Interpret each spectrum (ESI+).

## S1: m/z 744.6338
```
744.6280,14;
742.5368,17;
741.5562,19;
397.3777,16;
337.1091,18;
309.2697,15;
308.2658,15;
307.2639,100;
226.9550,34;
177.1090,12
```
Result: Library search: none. No confident formula. tR 761 s.

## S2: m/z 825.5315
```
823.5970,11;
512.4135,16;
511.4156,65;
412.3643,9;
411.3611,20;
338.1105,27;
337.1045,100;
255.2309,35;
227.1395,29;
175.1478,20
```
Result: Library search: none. No confident formula. tR 707 s.

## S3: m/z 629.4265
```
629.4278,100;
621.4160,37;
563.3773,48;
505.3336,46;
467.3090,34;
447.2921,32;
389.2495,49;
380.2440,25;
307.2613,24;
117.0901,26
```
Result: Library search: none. No confident formula. tR 679 s.

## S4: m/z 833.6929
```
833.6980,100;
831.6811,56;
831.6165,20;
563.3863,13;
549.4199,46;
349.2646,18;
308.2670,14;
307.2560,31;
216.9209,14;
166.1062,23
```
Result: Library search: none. No confident formula. tR 755 s.

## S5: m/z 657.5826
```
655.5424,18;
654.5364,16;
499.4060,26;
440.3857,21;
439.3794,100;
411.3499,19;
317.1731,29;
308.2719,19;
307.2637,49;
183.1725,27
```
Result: Tentative composition C39H78NO6+. What was isolated is the M+1 isotope of that ion. tR 781 s.

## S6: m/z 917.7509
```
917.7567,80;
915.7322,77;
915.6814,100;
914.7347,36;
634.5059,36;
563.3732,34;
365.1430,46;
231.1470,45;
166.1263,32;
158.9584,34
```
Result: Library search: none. No confident formula. tR 775 s.

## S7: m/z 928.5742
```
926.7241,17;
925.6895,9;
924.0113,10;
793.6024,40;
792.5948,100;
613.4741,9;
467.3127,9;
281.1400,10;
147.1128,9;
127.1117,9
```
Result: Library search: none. No confident formula. Low-mass fragments fit 127.1117 C8H15O+. tR 730 s.

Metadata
Species: Homo sapiens
Mass spectrometer: maXis
Study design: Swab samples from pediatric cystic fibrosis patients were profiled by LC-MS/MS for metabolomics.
Clinical group: pediatric cystic fibrosis
Method: maXis LC-MS/MS
Data set: Pediatric CF samples
Tags: Cystic fibrosis, pediatric
Repository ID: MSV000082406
